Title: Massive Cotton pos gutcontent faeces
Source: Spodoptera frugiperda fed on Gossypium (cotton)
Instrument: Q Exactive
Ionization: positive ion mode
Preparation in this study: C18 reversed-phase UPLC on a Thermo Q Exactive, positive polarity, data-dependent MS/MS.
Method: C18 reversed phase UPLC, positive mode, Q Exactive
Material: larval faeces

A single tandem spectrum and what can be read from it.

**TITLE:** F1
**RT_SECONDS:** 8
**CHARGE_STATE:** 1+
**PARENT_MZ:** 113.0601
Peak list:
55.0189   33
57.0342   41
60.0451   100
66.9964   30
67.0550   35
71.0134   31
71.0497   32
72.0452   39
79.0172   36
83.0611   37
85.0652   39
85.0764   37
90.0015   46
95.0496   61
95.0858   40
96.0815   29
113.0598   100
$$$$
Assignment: Ion formula probably C6H9O2+.
